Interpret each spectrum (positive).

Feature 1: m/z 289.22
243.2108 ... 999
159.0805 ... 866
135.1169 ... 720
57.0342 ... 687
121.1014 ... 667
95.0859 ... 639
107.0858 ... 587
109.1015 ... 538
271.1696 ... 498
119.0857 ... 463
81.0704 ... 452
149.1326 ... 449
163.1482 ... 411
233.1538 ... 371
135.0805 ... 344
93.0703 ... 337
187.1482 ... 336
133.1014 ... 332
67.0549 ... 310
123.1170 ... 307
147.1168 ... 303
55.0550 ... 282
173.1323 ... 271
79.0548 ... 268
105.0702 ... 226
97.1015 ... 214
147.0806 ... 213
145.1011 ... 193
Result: Small ions: 97.1015 C7H13+, 81.0704 C6H9+, 79.0548 C6H7+, 67.0549 C5H7+, 57.0342 C3H5O+, 55.0550 C4H7+. It comes off at 259 s.

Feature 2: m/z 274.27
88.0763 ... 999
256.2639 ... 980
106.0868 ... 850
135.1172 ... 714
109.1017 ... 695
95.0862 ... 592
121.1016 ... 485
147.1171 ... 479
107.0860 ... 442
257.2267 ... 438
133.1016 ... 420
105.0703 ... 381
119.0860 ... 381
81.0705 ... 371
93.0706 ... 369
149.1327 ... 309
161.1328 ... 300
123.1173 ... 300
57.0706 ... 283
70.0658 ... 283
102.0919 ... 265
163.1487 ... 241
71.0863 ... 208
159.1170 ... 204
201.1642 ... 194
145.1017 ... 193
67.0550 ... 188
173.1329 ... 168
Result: Small ions: 71.0863 C5H11+, 70.0658 C4H8N+, 67.0550 C5H7+, 57.0706 C4H9+. It comes off at 258 s.

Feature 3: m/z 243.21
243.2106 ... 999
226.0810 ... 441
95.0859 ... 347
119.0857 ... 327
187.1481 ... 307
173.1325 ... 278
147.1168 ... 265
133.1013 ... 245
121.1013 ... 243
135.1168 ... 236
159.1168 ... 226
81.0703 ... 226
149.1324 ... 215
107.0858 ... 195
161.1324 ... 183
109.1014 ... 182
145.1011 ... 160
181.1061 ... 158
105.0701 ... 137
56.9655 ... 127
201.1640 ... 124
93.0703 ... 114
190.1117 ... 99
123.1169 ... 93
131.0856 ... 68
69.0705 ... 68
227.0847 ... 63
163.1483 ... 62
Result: Small ions: 131.0856 C10H11+, 119.0857 C9H11+, 109.1014 C8H13+, 107.0858 C8H11+, 105.0701 C8H9+, 95.0859 C7H11+, 93.0703 C7H9+, 81.0703 C6H9+, 69.0705 C5H9+. It comes off at 259 s.

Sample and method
Sample origin: Euphorbiaceae
Acquired on: Q-Exactive Plus
Preparation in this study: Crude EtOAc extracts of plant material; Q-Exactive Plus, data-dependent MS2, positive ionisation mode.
Sample: method: Q-Exactive Plus, ddMS2, positive mode; extract: ethyl acetate; material: plant crude extract; setting: New Caledonia
Project: New Caledonian Euphorbiaceae part1
MassIVE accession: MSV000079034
